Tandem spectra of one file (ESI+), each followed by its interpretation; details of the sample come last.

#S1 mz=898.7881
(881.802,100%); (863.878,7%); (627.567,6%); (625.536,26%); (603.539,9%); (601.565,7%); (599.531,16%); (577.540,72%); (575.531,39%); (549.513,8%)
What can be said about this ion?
Ion formula probably C57H104NO6+. Observed at 27.4 min.

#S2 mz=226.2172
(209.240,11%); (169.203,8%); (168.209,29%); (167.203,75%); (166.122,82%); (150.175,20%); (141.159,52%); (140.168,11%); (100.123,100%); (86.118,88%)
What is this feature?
Ion formula probably C14H28NO+. A better scan would help confirm this. Observed at 27.4 min.

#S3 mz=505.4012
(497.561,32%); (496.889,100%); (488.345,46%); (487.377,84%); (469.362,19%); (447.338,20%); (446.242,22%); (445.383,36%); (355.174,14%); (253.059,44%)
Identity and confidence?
Ion formula probably C30H53N2O4+. A better scan would help confirm this. Observed at 27.4 min.

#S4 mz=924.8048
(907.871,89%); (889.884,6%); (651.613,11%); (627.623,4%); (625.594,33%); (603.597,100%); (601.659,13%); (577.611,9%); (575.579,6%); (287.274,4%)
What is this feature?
The ion is C59H106NO6+. Class: Glycerolipids. A better scan would help confirm this. Observed at 27.4 min.
Peak assignments: 287.274 C21H35+; 575.579 C39H75O2+; 625.594 C43H77O2+

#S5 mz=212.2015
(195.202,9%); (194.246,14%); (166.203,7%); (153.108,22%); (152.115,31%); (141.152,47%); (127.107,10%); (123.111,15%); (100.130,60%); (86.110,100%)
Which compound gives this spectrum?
Ion formula probably C13H26NO+. A better scan would help confirm this. Observed at 27.5 min.

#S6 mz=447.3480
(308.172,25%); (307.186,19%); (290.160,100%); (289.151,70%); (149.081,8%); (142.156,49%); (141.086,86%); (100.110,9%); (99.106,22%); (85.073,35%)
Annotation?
Ion formula probably C28H47O4+. A better scan would help confirm this. Much of the strong signal is not assigned to this ion. Observed at 27.6 min.

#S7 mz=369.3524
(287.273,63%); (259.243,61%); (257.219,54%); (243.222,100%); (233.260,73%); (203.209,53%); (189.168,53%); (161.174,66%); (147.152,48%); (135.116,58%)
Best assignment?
Ion formula probably C27H45+. A better scan would help confirm this. Much of the strong signal is not assigned to this ion. Observed at 27.7 min.

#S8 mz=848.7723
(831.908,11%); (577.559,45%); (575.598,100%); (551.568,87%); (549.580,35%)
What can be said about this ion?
Ion formula probably C53H102NO6+. A better scan would help confirm this. Observed at 27.7 min.

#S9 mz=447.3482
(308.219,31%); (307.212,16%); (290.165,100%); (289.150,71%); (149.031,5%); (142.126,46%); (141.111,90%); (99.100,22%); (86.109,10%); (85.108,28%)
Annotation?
Ion formula probably C28H47O4+. A better scan would help confirm this. Much of the strong signal is not assigned to this ion. Observed at 27.7 min.

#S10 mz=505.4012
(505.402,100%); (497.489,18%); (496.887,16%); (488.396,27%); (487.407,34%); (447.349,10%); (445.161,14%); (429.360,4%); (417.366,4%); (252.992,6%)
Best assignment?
Ion formula probably C30H53N2O4+. A better scan would help confirm this. Observed at 27.8 min.

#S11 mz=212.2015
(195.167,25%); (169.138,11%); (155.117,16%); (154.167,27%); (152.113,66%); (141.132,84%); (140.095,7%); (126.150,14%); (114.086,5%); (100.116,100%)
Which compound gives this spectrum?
Ion formula probably C13H26NO+. Observed at 27.8 min.

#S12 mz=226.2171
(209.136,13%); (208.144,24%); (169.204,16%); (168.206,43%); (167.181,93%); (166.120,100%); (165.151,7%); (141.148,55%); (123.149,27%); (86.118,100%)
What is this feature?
Ion formula probably C14H28NO+. A better scan would help confirm this. Observed at 27.9 min.

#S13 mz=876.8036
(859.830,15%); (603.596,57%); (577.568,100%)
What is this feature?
The ion is C55H106NO6+. A better scan would help confirm this. Observed at 27.9 min.

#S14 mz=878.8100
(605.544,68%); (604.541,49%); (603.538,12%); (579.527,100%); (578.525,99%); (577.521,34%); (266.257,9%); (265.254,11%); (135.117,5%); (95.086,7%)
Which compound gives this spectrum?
The ion is C55H106NO6+. The selected precursor is its M+2 isotope peak. Observed at 28.0 min.

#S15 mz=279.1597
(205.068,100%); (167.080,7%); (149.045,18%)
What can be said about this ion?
Ion formula probably C16H23O4+. Much of the strong signal is not assigned to this ion. Observed at 28.0 min.

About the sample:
MS platform: LTQ Velos ETD
Method: LC-MS/MS lipidomics, positive mode
Run type: pooled QC
Dataset: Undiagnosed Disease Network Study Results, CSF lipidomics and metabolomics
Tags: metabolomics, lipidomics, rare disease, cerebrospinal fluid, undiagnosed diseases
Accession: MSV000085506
